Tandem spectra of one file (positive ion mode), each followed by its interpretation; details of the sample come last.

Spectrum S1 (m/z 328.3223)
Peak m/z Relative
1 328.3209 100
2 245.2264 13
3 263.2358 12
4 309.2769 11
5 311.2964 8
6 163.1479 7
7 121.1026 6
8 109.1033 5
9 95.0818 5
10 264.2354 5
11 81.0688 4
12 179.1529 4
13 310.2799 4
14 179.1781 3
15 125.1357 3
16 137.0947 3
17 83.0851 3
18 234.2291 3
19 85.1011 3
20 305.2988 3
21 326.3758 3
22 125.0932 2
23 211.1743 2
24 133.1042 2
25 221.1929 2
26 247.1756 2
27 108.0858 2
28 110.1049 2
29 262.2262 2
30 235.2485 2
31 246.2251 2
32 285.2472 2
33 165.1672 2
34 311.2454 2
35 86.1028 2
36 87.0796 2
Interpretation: Tentative composition C20H42NO2+. Elutes at 10.0 min.

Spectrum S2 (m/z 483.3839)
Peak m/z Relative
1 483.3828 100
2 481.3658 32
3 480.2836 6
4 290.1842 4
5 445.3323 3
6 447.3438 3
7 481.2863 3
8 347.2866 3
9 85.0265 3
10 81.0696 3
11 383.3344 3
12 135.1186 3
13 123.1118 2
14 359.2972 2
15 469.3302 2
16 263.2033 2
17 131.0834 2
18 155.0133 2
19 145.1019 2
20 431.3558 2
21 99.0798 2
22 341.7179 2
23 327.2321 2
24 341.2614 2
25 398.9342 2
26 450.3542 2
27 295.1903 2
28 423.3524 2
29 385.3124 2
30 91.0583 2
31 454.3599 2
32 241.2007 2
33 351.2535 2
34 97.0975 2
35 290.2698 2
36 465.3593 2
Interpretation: The ion is C30H52NaO3+. This scan alone may not settle the call. Elutes at 10.0 min.

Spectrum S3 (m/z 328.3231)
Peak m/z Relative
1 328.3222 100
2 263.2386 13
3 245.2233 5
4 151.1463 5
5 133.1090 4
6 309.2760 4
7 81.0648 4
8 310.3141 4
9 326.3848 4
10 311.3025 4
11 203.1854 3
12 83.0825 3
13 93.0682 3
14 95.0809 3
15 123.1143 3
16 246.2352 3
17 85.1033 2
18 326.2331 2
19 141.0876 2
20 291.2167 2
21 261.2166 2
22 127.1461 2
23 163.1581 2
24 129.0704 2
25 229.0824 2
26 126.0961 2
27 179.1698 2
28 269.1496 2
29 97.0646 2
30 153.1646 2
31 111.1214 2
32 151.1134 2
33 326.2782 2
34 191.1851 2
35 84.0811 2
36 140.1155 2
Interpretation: Tentative composition C20H42NO2+. Elutes at 10.0 min.

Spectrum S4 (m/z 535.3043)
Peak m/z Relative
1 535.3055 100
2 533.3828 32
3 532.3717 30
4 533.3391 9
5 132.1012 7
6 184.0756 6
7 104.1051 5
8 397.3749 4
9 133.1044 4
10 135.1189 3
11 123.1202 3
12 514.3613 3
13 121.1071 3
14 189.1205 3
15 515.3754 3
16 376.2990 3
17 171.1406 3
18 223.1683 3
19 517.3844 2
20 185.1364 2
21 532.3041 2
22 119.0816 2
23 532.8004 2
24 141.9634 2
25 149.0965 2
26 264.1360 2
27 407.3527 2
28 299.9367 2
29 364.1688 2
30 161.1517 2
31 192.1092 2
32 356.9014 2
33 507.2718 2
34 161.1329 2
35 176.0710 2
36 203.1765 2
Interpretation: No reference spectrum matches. Formula: undetermined. By mass alone: 161.1329 C12H17+, 149.0965 C10H13O+. Elutes at 10.1 min.

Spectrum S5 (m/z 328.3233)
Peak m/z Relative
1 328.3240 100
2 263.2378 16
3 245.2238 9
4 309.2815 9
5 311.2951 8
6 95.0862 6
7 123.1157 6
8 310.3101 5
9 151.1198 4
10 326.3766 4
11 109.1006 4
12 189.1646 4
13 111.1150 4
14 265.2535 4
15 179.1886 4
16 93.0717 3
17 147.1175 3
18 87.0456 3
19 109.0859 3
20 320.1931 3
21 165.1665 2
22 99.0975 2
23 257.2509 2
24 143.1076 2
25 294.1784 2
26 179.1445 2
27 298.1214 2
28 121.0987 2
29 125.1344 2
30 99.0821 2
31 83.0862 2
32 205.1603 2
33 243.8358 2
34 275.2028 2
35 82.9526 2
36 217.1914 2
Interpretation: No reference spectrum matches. Formula: undetermined. Precursor loses NH3 to 311.2951. By mass alone: 143.1076 C8H15O2+, 109.1006 C8H13+, 95.0862 C7H11+, 83.0862 C6H11+. Elutes at 10.0 min.

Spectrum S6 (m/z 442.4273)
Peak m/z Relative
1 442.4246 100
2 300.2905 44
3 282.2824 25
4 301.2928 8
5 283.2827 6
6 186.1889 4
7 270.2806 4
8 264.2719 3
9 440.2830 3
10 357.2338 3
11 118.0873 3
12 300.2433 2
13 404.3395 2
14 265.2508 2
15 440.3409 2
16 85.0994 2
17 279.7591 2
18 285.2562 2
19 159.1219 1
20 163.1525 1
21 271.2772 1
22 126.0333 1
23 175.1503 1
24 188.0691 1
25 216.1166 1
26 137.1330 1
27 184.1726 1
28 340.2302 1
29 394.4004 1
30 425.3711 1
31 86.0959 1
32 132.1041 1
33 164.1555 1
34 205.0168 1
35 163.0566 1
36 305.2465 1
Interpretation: Tentative composition C27H56NO3+. Elutes at 10.0 min.
Peak formulas, by exact mass: 442.4246 C27H56NO3+ precursor; 300.2905 C18H38NO2+; 270.2806 C17H36NO+; 118.0873 C5H12NO2+

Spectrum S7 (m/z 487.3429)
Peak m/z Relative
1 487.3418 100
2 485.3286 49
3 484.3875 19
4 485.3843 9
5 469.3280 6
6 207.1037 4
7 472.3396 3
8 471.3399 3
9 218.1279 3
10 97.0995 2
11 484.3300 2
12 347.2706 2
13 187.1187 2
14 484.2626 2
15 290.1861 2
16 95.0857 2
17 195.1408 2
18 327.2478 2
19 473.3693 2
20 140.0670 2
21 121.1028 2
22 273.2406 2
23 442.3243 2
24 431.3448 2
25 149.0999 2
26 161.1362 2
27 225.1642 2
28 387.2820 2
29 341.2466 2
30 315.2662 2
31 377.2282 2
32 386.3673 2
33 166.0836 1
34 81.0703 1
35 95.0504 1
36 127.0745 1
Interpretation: Tentative composition C30H47O5+. This spectrum alone may not be enough to confirm it. Elutes at 10.1 min.

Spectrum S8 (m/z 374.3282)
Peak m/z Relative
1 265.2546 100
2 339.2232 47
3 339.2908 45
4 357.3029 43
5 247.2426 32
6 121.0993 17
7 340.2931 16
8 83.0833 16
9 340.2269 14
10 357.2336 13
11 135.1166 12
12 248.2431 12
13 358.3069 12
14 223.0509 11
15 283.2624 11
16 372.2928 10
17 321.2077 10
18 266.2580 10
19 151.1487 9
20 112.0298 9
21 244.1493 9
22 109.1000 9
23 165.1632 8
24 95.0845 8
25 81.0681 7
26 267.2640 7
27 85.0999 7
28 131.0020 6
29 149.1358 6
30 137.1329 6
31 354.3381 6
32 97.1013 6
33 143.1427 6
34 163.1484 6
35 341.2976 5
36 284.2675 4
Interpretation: The ion is C21H44NO4+. This scan alone may not settle the call. Elutes at 10.0 min.

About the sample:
Organism or sample type: Mus musculus
Acquired on: maXis
Sample: genotype: Iga knockout; health: obese no IgA; material: feces; extract: ethanol-water (9:1); strain: C57Bl/6; time: 11 months; antibiotics: none; method: reverse phase C18, ESI positive, maXis Impact HD; treatment: high-fat diet
Title: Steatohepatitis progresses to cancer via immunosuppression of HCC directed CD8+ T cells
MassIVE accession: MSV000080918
